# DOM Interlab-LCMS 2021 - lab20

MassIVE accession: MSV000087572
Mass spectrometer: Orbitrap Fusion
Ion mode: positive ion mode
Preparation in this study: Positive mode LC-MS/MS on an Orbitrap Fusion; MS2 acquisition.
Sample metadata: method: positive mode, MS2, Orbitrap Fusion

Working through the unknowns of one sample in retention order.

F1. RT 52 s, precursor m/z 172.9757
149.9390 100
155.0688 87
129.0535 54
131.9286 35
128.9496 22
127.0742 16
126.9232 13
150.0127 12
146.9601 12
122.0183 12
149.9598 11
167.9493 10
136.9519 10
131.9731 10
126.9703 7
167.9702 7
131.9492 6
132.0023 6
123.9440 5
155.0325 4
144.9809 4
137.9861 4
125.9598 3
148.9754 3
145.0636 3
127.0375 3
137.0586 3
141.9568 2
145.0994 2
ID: Likely inorganic or metal-containing ion. Estimated probability 0.80.

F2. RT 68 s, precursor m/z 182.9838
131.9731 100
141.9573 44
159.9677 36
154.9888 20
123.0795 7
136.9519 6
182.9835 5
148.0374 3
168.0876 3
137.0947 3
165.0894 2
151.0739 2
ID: Likely inorganic or metal-containing ion. Estimated probability 0.80.

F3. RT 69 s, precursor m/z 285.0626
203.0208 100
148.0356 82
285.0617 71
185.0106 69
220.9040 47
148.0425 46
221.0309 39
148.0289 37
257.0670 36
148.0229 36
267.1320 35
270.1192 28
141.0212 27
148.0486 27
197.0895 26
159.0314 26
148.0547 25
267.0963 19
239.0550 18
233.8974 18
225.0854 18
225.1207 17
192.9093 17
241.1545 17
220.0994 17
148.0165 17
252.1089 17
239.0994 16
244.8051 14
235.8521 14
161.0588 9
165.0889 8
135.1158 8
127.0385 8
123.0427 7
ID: Precursor loses CO to 257.0670. Low-mass fragments fit 123.0427 C7H7O2+. Formula: undetermined. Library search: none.

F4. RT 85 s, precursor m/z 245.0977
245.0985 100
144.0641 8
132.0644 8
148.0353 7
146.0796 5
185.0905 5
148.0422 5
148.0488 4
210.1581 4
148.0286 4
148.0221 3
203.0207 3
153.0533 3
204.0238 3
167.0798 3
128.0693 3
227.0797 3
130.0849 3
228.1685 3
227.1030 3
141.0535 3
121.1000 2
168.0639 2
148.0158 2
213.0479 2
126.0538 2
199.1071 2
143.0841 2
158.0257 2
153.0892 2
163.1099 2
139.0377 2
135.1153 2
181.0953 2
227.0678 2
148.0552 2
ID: Best ion formula, uncertain: C9H18NaO6+. The call may need more than this one scan.

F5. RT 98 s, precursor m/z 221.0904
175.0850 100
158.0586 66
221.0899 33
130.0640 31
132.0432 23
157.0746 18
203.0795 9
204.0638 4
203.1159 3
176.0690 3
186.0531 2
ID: [M+H]+ of C11H12N2O3; best candidate, uncertain: Oxindolylalanine, NC(CC1C(=O)Nc2ccccc21)C(=O)O. Likely class: Indoles and derivatives. Estimated probability 0.64.
Chance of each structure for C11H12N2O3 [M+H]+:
- 0.64 Oxindolylalanine, NC(CC1C(=O)Nc2ccccc21)C(=O)O
- 0.04 O=C(O)C1CC2c3ccccc3NOC2N1
- 0.04 2-(3-amino-2-oxo-3,4-dihydro-1H-quinolin-4-yl)acetic acid, NC1C(=O)Nc2ccccc2C1CC(=O)O
- 0.03 O=C(O)C1CC2(O)c3ccccc3NC2N1
- 0.25 not listed
Peaks:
- m/z 221.0899 C11H13N2O3+ (precursor)
- m/z 203.0795 C11H11N2O2+ loss of H2O
- m/z 175.0850 C10H11N2O+ loss of CH2O2
- m/z 158.0586 C10H8NO+ loss of CH5NO2
- m/z 157.0746 C10H9N2+ loss of CH2O2 + H2O
- m/z 132.0432 C8H6NO+ loss of C3H7NO2
- m/z 130.0640 C9H8N+ loss of C2H5NO3

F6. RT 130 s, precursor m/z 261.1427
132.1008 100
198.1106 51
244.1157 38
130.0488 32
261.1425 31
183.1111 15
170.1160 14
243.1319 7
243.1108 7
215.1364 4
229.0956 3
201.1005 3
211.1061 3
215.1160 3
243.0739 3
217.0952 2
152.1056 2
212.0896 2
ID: [M+H]+ of C11H20N2O5; a weak lead is gamma-Glutamylleucine, CC(C)CC(NC(=O)CCC(N)C(=O)O)C(=O)O or something close to it. Likely class: Carboxylic acids and derivatives. Estimated probability 0.64.
Chance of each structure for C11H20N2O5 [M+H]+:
- 0.64 gamma-Glutamylleucine, CC(C)CC(NC(=O)CCC(N)C(=O)O)C(=O)O
- 0.09 gamma-Glu-Ile, CCC(C)C(NC(=O)CCC(N)C(=O)O)C(=O)O
- 0.27 not listed
Peaks:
- m/z 261.1425 C11H21N2O5+ (precursor)
- m/z 244.1157 C11H18NO5+ loss of NH3
- m/z 243.1319 C11H19N2O4+ loss of H2O
- m/z 215.1364 C10H19N2O3+ loss of CH2O2
- m/z 198.1106 C10H16NO3+ loss of CH5NO2
- m/z 183.1111 C9H15N2O2+ loss of C2H6O3
- m/z 170.1160 C9H16NO2+ loss of C2H5NO3
- m/z 132.1008 C6H14NO2+
- m/z 130.0488 C5H8NO3+

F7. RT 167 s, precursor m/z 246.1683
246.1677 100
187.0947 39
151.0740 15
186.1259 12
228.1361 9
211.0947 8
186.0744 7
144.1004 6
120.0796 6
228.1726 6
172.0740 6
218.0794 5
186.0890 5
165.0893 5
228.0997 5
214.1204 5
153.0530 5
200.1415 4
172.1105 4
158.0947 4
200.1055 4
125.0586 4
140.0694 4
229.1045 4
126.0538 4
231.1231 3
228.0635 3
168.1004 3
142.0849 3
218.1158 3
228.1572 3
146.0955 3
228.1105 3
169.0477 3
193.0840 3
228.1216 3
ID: Ion formula C12H24NO4+; adduct and structure open.

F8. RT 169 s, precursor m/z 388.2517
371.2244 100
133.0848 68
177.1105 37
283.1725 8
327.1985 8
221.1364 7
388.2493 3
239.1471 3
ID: Likely Octaethylene glycol, OCCOCCOCCOCCOCCOCCOCCOCCO (C16H34O9, [M+NH4]+). Likely class: Organooxygen compounds. Estimated probability 0.86.
Chance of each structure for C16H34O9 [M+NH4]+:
- 0.86 Octaethylene glycol, OCCOCCOCCOCCOCCOCCOCCOCCO
- 0.14 not listed
Peaks:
- m/z 388.2493 C16H38NO9+ (precursor)
- m/z 371.2244 C16H35O9+ loss of NH3
- m/z 327.1985 C14H31O8+ (*OCCOCCOCCOCCOCCOCCOCCO)
- m/z 283.1725 C12H27O7+ (*OCCOCCOCCOCCOCCOCCO)
- m/z 177.1105 C8H17O4+ (*CCOCCOCCOCCO)
- m/z 133.0848 C6H13O3+ (*CCOCCOCCO)

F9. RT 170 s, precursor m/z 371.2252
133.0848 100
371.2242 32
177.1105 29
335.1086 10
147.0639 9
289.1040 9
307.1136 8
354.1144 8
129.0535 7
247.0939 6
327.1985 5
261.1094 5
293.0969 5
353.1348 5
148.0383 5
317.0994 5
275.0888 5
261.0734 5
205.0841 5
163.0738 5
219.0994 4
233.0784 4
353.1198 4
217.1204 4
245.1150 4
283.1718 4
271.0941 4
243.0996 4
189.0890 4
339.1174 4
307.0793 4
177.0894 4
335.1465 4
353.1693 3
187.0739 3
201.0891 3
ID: [M+H]+ of C16H34O9; best candidate, uncertain: Octaethylene glycol, OCCOCCOCCOCCOCCOCCOCCOCCO. Estimated probability 0.52.
Chance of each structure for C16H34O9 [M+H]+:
- 0.52 Octaethylene glycol, OCCOCCOCCOCCOCCOCCOCCOCCO
- 0.48 not listed
Peaks:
- m/z 371.2242 C16H35O9+ (precursor)
- m/z 327.1985 C14H31O8+ loss of C2H4O
- m/z 177.1105 C8H17O4+
- m/z 163.0738 C10H11O2+
- m/z 147.0639 C6H11O4+
- m/z 133.0848 C6H13O3+
- m/z 129.0535 C6H9O3+

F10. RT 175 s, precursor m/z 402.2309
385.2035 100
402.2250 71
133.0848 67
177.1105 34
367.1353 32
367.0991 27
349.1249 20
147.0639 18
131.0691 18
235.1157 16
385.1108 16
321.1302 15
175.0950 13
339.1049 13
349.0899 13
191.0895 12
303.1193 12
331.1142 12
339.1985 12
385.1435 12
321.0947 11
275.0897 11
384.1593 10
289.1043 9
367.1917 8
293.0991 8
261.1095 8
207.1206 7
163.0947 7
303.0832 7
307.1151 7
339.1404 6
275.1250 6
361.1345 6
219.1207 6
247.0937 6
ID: Precursor loses NH3 to 385.2035. Low-mass fragments fit 147.0639 C6H11O4+, 133.0848 C6H13O3+, 131.0691 C6H11O3+. Formula candidates: C16H36NO10+ 0.46. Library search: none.

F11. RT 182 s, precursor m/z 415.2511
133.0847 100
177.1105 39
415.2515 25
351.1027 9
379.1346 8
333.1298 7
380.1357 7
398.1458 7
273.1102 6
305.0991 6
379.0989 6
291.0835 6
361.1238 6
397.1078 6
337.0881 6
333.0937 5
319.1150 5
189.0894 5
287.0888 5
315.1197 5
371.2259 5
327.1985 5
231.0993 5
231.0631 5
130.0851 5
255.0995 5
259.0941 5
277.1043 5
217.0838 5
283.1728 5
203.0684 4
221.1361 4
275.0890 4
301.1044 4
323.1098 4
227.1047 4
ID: Likely Nonaethylene glycol, OCCOCCOCCOCCOCCOCCOCCOCCOCCO (C18H38O10, [M+H]+). Estimated probability 0.83.
Chance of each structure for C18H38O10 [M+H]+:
- 0.83 Nonaethylene glycol, OCCOCCOCCOCCOCCOCCOCCOCCOCCO
- 0.17 not listed
Peaks:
- m/z 415.2515 C18H39O10+ (precursor)
- m/z 327.1985 C14H31O8+ (*OCCOCCOCCOCCOCCOCCOCCO)
- m/z 283.1728 C12H27O7+ (*OCCOCCOCCOCCOCCOCCO)
- m/z 221.1361 C10H21O5+ (*CCOCCOCCOCCOCCO)
- m/z 217.0838 C13H13O3+
- m/z 203.0684 C12H11O3+
- m/z 189.0894 C12H13O2+
- m/z 177.1105 C8H17O4+ (*CCOCCOCCOCCO)
- m/z 133.0847 C6H13O3+ (*CCOCCOCCO)

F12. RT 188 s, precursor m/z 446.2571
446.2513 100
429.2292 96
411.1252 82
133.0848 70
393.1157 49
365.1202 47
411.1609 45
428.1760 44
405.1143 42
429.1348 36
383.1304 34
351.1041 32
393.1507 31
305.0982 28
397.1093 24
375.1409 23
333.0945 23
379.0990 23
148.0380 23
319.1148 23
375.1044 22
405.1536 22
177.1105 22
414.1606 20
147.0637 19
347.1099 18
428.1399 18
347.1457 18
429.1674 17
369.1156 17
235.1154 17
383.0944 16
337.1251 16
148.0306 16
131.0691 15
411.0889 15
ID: Precursor loses NH3 to 429.2292. Low-mass fragments fit 147.0637 C6H11O4+, 133.0848 C6H13O3+, 131.0691 C6H11O3+. Formula: undetermined. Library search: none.

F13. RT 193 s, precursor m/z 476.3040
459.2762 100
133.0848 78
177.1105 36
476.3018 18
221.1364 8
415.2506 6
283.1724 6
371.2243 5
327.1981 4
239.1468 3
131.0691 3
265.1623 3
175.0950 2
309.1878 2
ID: Likely decaethylene glycol, OCCOCCOCCOCCOCCOCCOCCOCCOCCOCCO (C20H42O11, [M+NH4]+). Likely class: Organooxygen compounds. Estimated probability 0.85.
Chance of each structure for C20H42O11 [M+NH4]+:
- 0.85 decaethylene glycol, OCCOCCOCCOCCOCCOCCOCCOCCOCCOCCO
- 0.15 not listed
Peaks:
- m/z 476.3018 C20H46NO11+ (precursor)
- m/z 459.2762 C20H43O11+ loss of NH3
- m/z 415.2506 C18H39O10+ (*OCCOCCOCCOCCOCCOCCOCCOCCOCCO)
- m/z 371.2243 C16H35O9+ (*OCCOCCOCCOCCOCCOCCOCCOCCO)
- m/z 283.1724 C12H27O7+ (*OCCOCCOCCOCCOCCOCCO)
- m/z 221.1364 C10H21O5+ (*CCOCCOCCOCCOCCO)
- m/z 177.1105 C8H17O4+ (*CCOCCOCCOCCO)
- m/z 133.0848 C6H13O3+ (*CCOCCOCCO)

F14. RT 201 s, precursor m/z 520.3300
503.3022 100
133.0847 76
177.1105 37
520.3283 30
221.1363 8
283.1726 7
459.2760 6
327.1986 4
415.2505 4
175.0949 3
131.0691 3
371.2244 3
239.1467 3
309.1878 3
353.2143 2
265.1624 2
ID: Likely undecaethylene glycol, OCCOCCOCCOCCOCCOCCOCCOCCOCCOCCOCCO (C22H46O12, [M+NH4]+). Likely class: Organooxygen compounds. Estimated probability 0.83.
Chance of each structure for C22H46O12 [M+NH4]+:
- 0.83 undecaethylene glycol, OCCOCCOCCOCCOCCOCCOCCOCCOCCOCCOCCO
- 0.17 not listed
Peaks:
- m/z 520.3283 C22H50NO12+ (precursor)
- m/z 503.3022 C22H47O12+ loss of NH3
- m/z 459.2760 C20H43O11+ (*OCCOCCOCCOCCOCCOCCOCCOCCOCCOCCO)
- m/z 415.2505 C18H39O10+ (*OCCOCCOCCOCCOCCOCCOCCOCCOCCO)
- m/z 327.1986 C14H31O8+ (*OCCOCCOCCOCCOCCOCCOCCO)
- m/z 283.1726 C12H27O7+ (*OCCOCCOCCOCCOCCOCCO)
- m/z 221.1363 C10H21O5+ (*CCOCCOCCOCCOCCO)
- m/z 177.1105 C8H17O4+ (*CCOCCOCCOCCO)
- m/z 133.0847 C6H13O3+ (*CCOCCOCCO)

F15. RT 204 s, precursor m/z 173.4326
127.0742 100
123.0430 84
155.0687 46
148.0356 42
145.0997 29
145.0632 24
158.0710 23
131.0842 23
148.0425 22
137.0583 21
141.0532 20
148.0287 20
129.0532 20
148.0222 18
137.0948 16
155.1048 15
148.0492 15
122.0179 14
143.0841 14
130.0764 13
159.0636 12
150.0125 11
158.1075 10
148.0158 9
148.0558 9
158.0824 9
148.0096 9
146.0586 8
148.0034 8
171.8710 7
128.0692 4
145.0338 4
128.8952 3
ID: Formula: undetermined. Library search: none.
